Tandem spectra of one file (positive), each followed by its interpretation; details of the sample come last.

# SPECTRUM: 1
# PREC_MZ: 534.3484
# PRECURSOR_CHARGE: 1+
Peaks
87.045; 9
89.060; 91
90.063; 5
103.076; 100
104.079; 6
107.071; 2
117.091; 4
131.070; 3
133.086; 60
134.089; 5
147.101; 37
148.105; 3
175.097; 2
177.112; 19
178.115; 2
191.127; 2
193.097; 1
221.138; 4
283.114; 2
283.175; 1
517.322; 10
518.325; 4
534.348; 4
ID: Likely COCCOCCOCCOCCOCCOCCOCCOCCOCCOCCOCCO (C23H48O12, [M+NH4]+). Retention 166 s.
Ranked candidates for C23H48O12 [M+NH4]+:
COCCOCCOCCOCCOCCOCCOCCOCCOCCOCCOCCO 0.77
none of these 0.23
Annotated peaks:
87.045: C4H7O2+
89.060: C4H9O2+
103.076: C5H11O2+
117.091: C6H13O2+
133.086: C6H13O3+
147.101: C7H15O3+
177.112: C8H17O4+
517.322: C23H49O12+ loss of NH3
534.348: precursor

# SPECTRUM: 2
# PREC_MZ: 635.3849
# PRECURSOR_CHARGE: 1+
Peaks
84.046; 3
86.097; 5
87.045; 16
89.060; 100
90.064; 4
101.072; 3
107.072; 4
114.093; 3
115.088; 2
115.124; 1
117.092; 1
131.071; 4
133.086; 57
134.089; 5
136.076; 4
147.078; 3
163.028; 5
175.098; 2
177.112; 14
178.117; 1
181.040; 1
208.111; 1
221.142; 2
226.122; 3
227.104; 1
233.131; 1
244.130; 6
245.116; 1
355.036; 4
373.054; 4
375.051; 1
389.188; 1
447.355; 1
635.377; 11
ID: Likely HO-PEG14-OH, OCCOCCOCCOCCOCCOCCOCCOCCOCCOCCOCCOCCOCCOCCO (C28H58O15, [M+H]+). Retention 166 s.
Ranked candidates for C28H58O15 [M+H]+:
HO-PEG14-OH, OCCOCCOCCOCCOCCOCCOCCOCCOCCOCCOCCOCCOCCOCCO 0.81
none of these 0.19
Annotated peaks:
87.045: C4H7O2+
89.060: C4H9O2+
131.071: C6H11O3+
133.086: C6H13O3+
177.112: C8H17O4+

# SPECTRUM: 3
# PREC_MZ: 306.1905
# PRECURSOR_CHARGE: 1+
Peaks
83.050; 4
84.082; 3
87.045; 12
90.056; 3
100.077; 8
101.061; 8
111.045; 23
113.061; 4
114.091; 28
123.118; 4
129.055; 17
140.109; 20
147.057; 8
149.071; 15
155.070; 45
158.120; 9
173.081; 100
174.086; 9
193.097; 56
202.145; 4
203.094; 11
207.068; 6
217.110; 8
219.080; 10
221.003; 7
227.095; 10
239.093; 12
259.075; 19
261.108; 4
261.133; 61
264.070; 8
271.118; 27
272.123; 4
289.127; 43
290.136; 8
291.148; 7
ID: Best ion formula, uncertain: C14H28NO6+. A better scan would help confirm this. Retention 166 s.
Annotated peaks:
111.045: C6H7O2+
113.061: C6H9O2+
123.118: C9H15+
129.055: C6H9O3+
173.081: C8H13O4+
202.145: C10H20NO3+
261.133: C12H21O6+ loss of C2H7N

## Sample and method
Organism: Homo sapiens
Mass spectrometer: Q Exactive
Study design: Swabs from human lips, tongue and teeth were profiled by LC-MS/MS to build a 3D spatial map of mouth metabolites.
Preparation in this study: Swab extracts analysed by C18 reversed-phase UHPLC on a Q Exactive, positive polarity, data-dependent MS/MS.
Method: C18 RP-UHPLC, Q Exactive, positive mode
Material: mouth swab
Title: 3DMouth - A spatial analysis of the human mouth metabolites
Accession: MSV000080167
